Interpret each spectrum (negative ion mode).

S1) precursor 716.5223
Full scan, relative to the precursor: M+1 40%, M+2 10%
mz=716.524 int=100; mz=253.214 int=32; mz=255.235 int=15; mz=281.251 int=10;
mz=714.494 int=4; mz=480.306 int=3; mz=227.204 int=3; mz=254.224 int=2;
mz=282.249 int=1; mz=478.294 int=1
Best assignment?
Ion formula C39H75NO8P-; adduct and structure open. Eluted at 2.4 min.

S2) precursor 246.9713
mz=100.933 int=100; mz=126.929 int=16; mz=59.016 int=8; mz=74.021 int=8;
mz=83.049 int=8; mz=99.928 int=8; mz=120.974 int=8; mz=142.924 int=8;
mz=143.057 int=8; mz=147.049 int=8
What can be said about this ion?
Likely inorganic or metal-containing ion. (p = 0.65) The spectrum may be mixed. Eluted at 2.9 min.

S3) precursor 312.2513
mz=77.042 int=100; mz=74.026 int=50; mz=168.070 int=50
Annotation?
Ion formula C18H34NO3-; adduct and structure open. This scan alone may not settle the call. Much of the strong signal is not assigned to this ion. The spectrum may be mixed. Eluted at 2.0 min.

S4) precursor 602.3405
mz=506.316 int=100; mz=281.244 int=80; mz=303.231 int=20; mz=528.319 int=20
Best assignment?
Ion formula C28H54NNaO9P-; adduct and structure open. Another ion of the same compound would help confirm this. The spectrum may be mixed. Eluted at 2.2 min.

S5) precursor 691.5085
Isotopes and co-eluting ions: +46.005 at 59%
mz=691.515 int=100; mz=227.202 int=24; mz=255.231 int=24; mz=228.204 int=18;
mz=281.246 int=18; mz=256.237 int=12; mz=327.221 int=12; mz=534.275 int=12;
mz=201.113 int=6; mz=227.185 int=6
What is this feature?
Ion formula C37H73NO8P-; adduct and structure open. What was isolated is the M+1 isotope of that ion. Eluted at 2.0 min.

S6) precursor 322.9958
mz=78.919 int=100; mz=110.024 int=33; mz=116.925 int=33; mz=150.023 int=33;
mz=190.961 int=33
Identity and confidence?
Likely inorganic or metal-containing ion. (p = 0.65) The spectrum may be mixed. Eluted at 2.7 min.

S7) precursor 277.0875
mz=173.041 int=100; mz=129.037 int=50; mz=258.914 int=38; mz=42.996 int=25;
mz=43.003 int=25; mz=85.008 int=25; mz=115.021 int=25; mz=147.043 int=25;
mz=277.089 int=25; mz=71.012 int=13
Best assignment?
Ion formula probably C10H17N2O5S-. Another ion of the same compound would help confirm this. Eluted at 2.8 min.

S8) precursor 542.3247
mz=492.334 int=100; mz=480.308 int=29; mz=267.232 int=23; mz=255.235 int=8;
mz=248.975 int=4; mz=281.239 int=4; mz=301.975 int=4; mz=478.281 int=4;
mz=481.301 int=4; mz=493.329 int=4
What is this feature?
Ion formula probably C28H49NO7P-. Eluted at 3.1 min.

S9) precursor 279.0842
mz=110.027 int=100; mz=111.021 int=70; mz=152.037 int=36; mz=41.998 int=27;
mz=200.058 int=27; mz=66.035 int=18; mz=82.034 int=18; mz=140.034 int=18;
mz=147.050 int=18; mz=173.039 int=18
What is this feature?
By mass alone: 66.035 C4H4N-. Tentative formulas, best first: C10H19N2O3S2- (65% of fragment height). Eluted at 2.8 min.

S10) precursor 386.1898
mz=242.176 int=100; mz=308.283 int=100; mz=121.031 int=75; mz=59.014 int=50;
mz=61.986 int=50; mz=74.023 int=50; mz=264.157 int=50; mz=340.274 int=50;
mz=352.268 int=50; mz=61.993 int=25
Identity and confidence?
By mass alone: 59.014 C2H3O2-. The spectrum may be mixed. Eluted at 1.9 min.

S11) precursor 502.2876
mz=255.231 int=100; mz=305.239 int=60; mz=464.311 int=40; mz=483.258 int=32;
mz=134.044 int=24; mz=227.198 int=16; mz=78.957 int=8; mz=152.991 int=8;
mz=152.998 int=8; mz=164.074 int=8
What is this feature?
C23H46NNaO7P-; most likely C23H48NO7P as [M+Na-2H]-. No structure assigned. Another ion of the same compound would help confirm this. (p = 0.73) The spectrum may be mixed. Eluted at 2.9 min.
Assigned peaks: m/z 255.231 C16H31O2-

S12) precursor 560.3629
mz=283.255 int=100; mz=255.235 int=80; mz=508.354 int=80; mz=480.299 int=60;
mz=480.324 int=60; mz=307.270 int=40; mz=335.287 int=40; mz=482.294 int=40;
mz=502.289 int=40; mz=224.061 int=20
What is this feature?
Ion formula probably C29H56NO5P2-. (p = 0.73). Eluted at 3.0 min.
Assigned peaks: m/z 224.061 C7H16NO3P2-; m/z 255.235 C16H31O2-; m/z 480.299 C23H48NO5P2- (loss of C6H8); m/z 482.294 C26H46NO3P2- (loss of C3H10O2); m/z 502.289 C25H46NO5P2- (loss of C4H10)

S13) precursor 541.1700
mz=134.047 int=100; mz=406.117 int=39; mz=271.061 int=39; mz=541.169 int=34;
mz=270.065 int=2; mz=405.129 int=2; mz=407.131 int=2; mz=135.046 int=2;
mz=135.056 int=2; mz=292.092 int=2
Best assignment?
Tentative formulas, best first: C23H29N2O13- (100% of fragment height). Eluted at 2.8 min.

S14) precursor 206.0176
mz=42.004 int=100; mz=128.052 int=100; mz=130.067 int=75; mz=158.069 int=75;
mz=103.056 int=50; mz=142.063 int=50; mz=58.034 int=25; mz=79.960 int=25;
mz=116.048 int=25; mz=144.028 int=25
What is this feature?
No confident match or formula. Eluted at 2.8 min.

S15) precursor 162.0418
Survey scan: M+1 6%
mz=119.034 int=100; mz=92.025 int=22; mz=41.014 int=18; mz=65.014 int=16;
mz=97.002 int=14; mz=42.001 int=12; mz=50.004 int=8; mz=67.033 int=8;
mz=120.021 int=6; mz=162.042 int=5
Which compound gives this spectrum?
Ion formula probably C6H4N5O-. May be an in-source fragment. Much of the strong signal is not assigned to this ion. Eluted at 3.0 min.

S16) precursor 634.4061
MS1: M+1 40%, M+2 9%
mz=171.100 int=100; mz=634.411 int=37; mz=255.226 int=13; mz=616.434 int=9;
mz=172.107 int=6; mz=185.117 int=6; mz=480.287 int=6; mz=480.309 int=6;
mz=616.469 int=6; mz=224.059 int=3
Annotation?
Ion formula C32H61NO9P-; adduct and structure open. This scan alone may not settle the call. Much of the strong signal is not assigned to this ion. Eluted at 2.6 min.

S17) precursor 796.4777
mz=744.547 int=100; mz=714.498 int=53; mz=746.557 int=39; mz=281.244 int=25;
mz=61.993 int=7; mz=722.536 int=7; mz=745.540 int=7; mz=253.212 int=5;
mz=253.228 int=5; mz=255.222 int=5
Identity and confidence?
Ion formula probably C42H71NO11P-. Eluted at 2.5 min.

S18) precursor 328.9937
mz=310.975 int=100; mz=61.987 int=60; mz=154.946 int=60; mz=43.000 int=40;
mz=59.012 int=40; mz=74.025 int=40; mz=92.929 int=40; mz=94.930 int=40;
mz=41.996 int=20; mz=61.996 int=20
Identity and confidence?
Likely inorganic or metal-containing ion. (p = 0.65). Eluted at 2.9 min.

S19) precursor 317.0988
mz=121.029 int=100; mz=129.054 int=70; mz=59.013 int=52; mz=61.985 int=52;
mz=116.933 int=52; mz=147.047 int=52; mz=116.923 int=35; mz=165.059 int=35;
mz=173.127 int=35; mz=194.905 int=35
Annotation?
By mass alone: 59.013 C2H3O2-. The spectrum may be mixed. Eluted at 2.0 min.

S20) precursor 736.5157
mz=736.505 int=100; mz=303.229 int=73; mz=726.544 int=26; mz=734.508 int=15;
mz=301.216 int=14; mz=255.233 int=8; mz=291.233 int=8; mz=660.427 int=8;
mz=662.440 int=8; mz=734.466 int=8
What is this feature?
Ion formula C38H75NO10P-; adduct and structure open. This scan alone may not settle the call. Much of the strong signal is not assigned to this ion. Eluted at 2.4 min.

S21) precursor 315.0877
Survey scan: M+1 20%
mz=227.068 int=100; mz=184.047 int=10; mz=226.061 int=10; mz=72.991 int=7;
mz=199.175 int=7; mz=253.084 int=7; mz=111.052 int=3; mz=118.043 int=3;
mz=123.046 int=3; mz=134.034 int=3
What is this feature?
Ion formula probably C17H15O6-. This scan alone may not settle the call. Much of the strong signal is not assigned to this ion. Eluted at 2.7 min.

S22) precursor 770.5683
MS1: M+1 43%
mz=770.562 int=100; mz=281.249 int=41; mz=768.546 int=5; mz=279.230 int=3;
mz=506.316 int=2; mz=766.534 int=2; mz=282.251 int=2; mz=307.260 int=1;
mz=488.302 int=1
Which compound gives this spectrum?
Tentatively the lipid PE 38:3 (C43H80NO8P, [M-H]-). What was isolated is the M+2 isotope of that ion. (p = 0.54). Eluted at 2.4 min.

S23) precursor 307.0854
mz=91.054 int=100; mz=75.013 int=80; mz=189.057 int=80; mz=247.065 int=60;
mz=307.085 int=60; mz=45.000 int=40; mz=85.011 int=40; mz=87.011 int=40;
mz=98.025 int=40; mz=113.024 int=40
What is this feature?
Precursor loses C2H4O2 to 247.065. By mass alone: 113.024 C5H5O3-, 98.025 C4H4NO2-. Often a marker: 113.024 (hexuronic acid or hexose fragment); isomers are possible. Eluted at 2.9 min.

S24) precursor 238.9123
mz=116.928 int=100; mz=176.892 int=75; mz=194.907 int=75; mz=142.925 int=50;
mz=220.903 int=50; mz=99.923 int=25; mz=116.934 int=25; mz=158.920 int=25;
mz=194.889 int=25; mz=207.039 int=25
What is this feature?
Likely inorganic or metal-containing ion. (p = 0.65) The spectrum may be mixed. Eluted at 3.0 min.

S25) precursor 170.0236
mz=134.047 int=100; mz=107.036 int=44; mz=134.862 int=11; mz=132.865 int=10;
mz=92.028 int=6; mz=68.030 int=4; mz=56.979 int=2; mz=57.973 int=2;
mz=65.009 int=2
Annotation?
[M+Cl]- of C5H5N5; best candidate, uncertain: Adenine, Nc1nc[nH]c2ncnc1-2. (p = 0.51) The spectrum may be mixed. Eluted at 2.7 min.
Assigned peaks: m/z 107.036 C4H3N4- (loss of CH2ClN); m/z 134.047 C5H4N5- (loss of HCl)
Ranked candidates: Adenine, Nc1nc[nH]c2ncnc1-2 as [M+Cl]-: 51%; 6-chloro-6,7-dihydro-3H-purin-2-amine, NC1=NC(Cl)c2[nH]cnc2N1 as [M-H]-: 12%; 2-Aminopurine, Nc1ncc2[nH]cnc2n1 as [M+Cl]-: 7%; none of these: 30%

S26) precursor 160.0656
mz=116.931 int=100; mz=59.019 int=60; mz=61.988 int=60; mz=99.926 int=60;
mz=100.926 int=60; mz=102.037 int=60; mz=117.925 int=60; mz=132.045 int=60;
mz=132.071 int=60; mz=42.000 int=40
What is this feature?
Precursor loses CO to 132.071. The spectrum may be mixed. Eluted at 1.8 min.

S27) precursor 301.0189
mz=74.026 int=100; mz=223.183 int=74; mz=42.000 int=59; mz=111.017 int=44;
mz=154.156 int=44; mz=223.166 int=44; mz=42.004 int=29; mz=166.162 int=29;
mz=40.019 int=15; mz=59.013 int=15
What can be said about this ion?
By mass alone: 74.026 C2H4NO2-, 59.013 C2H3O2-, 40.019 C2H2N-. Often a marker: 74.026 (glycinate); isomers are possible. Eluted at 2.6 min.

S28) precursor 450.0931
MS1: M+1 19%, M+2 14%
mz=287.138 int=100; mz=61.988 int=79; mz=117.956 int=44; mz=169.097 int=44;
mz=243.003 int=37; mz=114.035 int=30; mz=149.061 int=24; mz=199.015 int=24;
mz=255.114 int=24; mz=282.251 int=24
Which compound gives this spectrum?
Tentative formulas, best first: C15H21N3O11P- (81% of fragment height). Eluted at 1.9 min.

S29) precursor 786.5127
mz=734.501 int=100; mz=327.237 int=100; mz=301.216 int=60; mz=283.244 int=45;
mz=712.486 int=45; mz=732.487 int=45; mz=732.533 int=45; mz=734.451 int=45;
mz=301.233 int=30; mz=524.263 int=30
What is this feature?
Ion formula probably C45H73NO8P-. This scan alone may not settle the call. Eluted at 2.4 min.

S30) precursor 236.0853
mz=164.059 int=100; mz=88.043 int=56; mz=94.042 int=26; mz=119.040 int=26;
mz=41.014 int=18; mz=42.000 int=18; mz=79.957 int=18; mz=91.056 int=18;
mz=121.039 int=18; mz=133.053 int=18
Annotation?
By mass alone: 91.056 C7H7-. Eluted at 3.1 min.

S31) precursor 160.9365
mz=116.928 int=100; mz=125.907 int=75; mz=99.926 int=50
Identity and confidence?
Likely inorganic or metal-containing ion. This scan alone may not settle the call. (p = 0.78) The spectrum may be mixed. Eluted at 2.5 min.

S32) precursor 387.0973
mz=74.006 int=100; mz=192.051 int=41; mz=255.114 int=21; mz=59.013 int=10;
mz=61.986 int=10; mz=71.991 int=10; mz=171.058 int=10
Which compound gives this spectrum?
By mass alone: 59.013 C2H3O2-. Tentative formulas, best first: C17H18F3N2O3S- (91% of fragment height). The spectrum may be mixed. Eluted at 2.5 min.

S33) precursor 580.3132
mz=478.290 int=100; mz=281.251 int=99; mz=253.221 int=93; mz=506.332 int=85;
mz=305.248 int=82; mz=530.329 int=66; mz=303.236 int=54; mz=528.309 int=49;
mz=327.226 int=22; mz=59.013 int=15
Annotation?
By mass alone: 59.013 C2H3O2-. Eluted at 3.1 min.

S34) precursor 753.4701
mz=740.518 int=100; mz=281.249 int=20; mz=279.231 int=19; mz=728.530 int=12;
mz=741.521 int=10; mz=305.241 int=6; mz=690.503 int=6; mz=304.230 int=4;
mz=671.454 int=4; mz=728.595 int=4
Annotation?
Ion formula probably C41H70O10P-. Much of the strong signal is not assigned to this ion. Eluted at 2.5 min.

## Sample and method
Organism or sample type: Homo sapiens
Instrument: ABI Sciex 6600 TripleTOF
Preparation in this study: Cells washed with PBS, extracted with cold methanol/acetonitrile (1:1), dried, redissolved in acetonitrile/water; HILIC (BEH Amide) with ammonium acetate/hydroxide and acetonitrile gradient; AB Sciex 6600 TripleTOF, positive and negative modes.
This injection: strain: PLC/PRF/5 (PLC) hepatocellular carcinoma cell line; material: Cultured cells; genotype: wild type; chromatography: HILIC; ACQUITY UPLC BEH Amide (100 x 2.1mm,1.7um)
Dataset: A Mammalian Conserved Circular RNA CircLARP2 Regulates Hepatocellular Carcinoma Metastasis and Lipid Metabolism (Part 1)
